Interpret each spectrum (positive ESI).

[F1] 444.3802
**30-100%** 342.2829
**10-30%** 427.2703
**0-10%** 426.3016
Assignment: Tentative composition C24H50N3O4+. A better scan would help confirm this. Some main peaks are unassigned, so the spectrum may be mixed. Elutes at 9.7 min.

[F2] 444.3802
**30-100%** 132.0769 [C4H10N3O2+] 342.2755 [C18H36N3O3+ loss of C6H14O]
**0-10%** 234.1001 90.0551 114.0659
Assignment: Tentative composition C24H50N3O4+. A better scan would help confirm this. Elutes at 9.6 min.

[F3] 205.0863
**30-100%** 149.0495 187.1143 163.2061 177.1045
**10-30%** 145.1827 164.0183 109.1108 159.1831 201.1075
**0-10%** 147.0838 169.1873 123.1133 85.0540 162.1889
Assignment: Tentative composition C12H13O3+. A better scan would help confirm this. Some main peaks are unassigned, so the spectrum may be mixed. Elutes at 9.5 min.

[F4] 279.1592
**30-100%** 149.0237 [C8H5O3+ loss of C8H18O]
**10-30%** 279.1581 [C16H23O4+ (precursor)]
**0-10%** 223.1695 [C14H23O2+ loss of C2O2]
Assignment: Tentatively Dibutyl phthalate, CCCCOC(=O)c1ccccc1C(=O)OCCCC or a related isomer (C16H22O4, [M+H]+). Class: Benzene and substituted derivatives. Elutes at 9.7 min.
Candidates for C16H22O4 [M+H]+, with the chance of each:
- Dibutyl phthalate, CCCCOC(=O)c1ccccc1C(=O)OCCCC, p=0.51
- Diisobutyl phthalate, CC(C)COC(=O)c1ccccc1C(=O)OCC(C)C, p=0.07
- MEHP, CCCCC(CC)COC(=O)c1ccccc1C(=O)O, p=0.05
- not listed, p=0.37

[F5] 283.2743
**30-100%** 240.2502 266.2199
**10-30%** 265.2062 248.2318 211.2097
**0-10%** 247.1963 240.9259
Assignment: Tentative composition C17H35N2O+. A better scan would help confirm this. Some main peaks are unassigned, so the spectrum may be mixed. Elutes at 9.8 min.

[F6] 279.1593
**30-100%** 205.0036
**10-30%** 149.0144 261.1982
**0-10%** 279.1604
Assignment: The ion is C16H23O4+. A better scan would help confirm this. Some main peaks are unassigned, so the spectrum may be mixed. Elutes at 9.5 min.

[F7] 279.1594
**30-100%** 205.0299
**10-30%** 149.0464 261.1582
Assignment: The ion is C16H23O4+. A better scan would help confirm this. Some main peaks are unassigned, so the spectrum may be mixed. Elutes at 9.4 min.

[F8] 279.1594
**30-100%** 149.0237 [C8H5O3+ loss of C8H18O]
**10-30%** 279.1579 [C16H23O4+ (precursor)]
Assignment: Tentatively Dibutyl phthalate, CCCCOC(=O)c1ccccc1C(=O)OCCCC or a related isomer (C16H22O4, [M+H]+). Class: Benzene and substituted derivatives. Elutes at 9.3 min.
Candidates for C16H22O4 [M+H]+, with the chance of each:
- Dibutyl phthalate, CCCCOC(=O)c1ccccc1C(=O)OCCCC, p=0.52
- Diisobutyl phthalate, CC(C)COC(=O)c1ccccc1C(=O)OCC(C)C, p=0.07
- MEHP, CCCCC(CC)COC(=O)c1ccccc1C(=O)O, p=0.05
- not listed, p=0.36

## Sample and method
Mass spectrometer: LTQ Velos ETD
Sample: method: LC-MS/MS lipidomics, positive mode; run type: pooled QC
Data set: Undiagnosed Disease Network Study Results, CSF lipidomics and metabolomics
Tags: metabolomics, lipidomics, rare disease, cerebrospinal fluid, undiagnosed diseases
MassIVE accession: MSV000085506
